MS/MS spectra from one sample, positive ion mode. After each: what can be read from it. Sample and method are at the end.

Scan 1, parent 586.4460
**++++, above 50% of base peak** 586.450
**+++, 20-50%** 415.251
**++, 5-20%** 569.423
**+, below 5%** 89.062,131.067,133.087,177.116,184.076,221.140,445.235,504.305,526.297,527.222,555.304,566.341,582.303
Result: Tentative composition C29H64NO10+. A better scan would help confirm this. Eluted at 1.2 min.

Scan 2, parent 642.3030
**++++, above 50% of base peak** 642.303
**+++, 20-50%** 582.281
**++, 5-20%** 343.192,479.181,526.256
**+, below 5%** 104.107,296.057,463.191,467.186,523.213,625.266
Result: Tentative composition C38H44NO8+. Another ion of the same compound would help confirm this. Eluted at 1.3 min.

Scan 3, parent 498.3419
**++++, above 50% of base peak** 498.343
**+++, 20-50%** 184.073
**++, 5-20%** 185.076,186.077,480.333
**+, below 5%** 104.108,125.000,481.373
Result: Tentative composition C24H51NO7P+. The selected precursor is its M+2 isotope peak. Eluted at 1.4 min.

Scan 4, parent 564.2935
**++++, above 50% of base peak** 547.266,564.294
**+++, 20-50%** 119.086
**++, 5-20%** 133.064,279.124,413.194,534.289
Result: Small ions: 119.086 C9H11+. Eluted at 1.5 min.

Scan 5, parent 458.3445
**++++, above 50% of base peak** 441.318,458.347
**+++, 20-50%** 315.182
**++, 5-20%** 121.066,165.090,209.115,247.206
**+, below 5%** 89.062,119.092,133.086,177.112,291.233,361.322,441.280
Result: Tentative composition C25H48NO6+. This spectrum alone may not be enough to confirm it. Eluted at 1.5 min.

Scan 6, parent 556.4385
**++++, above 50% of base peak** 556.439 [C28H62NO9+ (precursor)]
**+++, 20-50%** 371.227 [C16H35O9+]
**++, 5-20%** 89.062,133.086 [C6H13O3+],177.112 [C8H17O4+],498.343,539.413 [C28H59O9+ (NH3 lost)]
**+, below 5%** 221.138,283.174,327.201 [C14H31O8+],497.341,526.301
Result: [M+NH4]+ of C28H58O9; probably Octaethylene glycol monododecyl ether, CCCCCCCCCCCCOCCOCCOCCOCCOCCOCCOCCOCCO or a near isomer. Eluted at 1.5 min.
Structure candidates for C28H58O9 [M+NH4]+, most likely first: Octaethylene glycol monododecyl ether, CCCCCCCCCCCCOCCOCCOCCOCCOCCOCCOCCOCCO: 70%; none of these: 30%

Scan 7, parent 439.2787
**++++, above 50% of base peak** 327.290 [C20H39O3+],421.268
**++, 5-20%** 112.999 [CH6O4P+],169.027 [C4H10O5P+],422.357,424.266
**+, below 5%** 57.076
Result: Ion C21H44O7P+, likely [M+H]+ of C21H43O7P; structure open. Eluted at 1.5 min.
Structure candidates for C21H43O7P [M+H]+, most likely first: CCCCCCCCCCCCCCCCC(=O)OCC(O)COP(=O)(O)OC (in silico): 17%; none of these: 83%

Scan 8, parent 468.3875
**++++, above 50% of base peak** 283.175 [C12H27O7+],468.387 [C24H54NO7+ (precursor)]
**+++, 20-50%** 451.360
**++, 5-20%** 89.061,133.086,177.111
**+, below 5%** 195.122,239.148
Result: [M+NH4]+ of C24H50O7; a weak lead is Hexaethylene glycol monododecyl ether, CCCCCCCCCCCCOCCOCCOCCOCCOCCOCCO or something close to it. Eluted at 1.6 min.
Structure candidates for C24H50O7 [M+NH4]+, most likely first: Hexaethylene glycol monododecyl ether, CCCCCCCCCCCCOCCOCCOCCOCCOCCOCCO: 27%; CCCCCCCCCCC(C)OCCOCCOCCOCCOCCOCCO (in silico): 4%; CCCCCCCC(CCCC)OCCOCCOCCOCCOCCOCCO: 3%; none of these: 66%

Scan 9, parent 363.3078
**++++, above 50% of base peak** 195.123,363.304
**++, 5-20%** 89.061,133.086,151.095,177.109,242.984,285.168,303.211,345.259,346.190
**+, below 5%** 57.072,203.091,242.954,251.046,262.090,262.144,303.170
Result: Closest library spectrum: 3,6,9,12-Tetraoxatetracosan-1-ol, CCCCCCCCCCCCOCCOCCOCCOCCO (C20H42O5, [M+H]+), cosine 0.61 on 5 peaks; too weak to name it. Ranked ion formulas (unconfirmed): C20H43O5+, score 0.20. Small ions: 89.061 C4H9O2+. Eluted at 1.7 min.

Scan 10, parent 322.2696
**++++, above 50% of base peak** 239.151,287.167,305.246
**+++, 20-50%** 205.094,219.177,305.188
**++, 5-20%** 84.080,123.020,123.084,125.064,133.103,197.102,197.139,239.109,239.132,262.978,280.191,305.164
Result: Losses from the precursor: NH3 to 305.246. Small ions: 84.080 C5H10N+. Eluted at 1.7 min.

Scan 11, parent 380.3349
**++++, above 50% of base peak** 195.122 [C8H19O5+],363.310 [C20H43O5+ (NH3 lost)]
**+++, 20-50%** 380.337 [C20H46NO5+ (precursor)]
**++, 5-20%** 89.061,133.085,177.112
**+, below 5%** 151.097 [C6H15O4+]
Result: [M+NH4]+ of C20H42O5; probably 3,6,9,12-Tetraoxatetracosan-1-ol, CCCCCCCCCCCCOCCOCCOCCOCCO or a near isomer. Eluted at 1.7 min.
Structure candidates for C20H42O5 [M+NH4]+, most likely first: 3,6,9,12-Tetraoxatetracosan-1-ol, CCCCCCCCCCCCOCCOCCOCCOCCO: 79%; 2-[2-[2-[2-(3-methylundecoxy)ethoxy]ethoxy]ethoxy]ethanol, CCCCCCCCC(C)CCOCCOCCOCCOCCO: 4%; none of these: 17%

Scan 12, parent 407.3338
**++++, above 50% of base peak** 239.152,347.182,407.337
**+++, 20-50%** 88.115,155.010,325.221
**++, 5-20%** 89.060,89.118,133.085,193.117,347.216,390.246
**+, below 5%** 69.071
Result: Composition C22H47O6+; not identified further. A better scan would help confirm this. Eluted at 1.8 min.

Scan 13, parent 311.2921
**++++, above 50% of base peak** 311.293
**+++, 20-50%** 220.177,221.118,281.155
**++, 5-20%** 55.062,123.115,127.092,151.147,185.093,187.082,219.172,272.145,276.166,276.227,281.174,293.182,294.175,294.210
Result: Tentative composition C20H39O2+. Eluted at 1.8 min.

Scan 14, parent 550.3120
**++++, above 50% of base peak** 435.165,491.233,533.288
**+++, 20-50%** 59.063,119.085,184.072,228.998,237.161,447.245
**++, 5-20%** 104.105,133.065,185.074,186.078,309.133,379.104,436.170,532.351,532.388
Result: Losses from the precursor: NH3 to 533.288. Small ions: 119.085 C9H11+. Eluted at 1.8 min.

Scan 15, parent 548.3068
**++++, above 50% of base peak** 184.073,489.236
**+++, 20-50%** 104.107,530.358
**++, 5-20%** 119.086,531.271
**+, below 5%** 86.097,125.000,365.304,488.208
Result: Losses from the precursor: C3H9N to 489.236. Small ions: 119.086 C9H11+, 104.107 C5H14NO+. Eluted at 1.8 min.

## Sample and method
Organism: Rattus norvegicus
Run details: treatment: untrained control; strain: low capacity runner (LCR); method: RP LC-QTOF; sex: Male; material: plasma; time: 14 week of age
Title: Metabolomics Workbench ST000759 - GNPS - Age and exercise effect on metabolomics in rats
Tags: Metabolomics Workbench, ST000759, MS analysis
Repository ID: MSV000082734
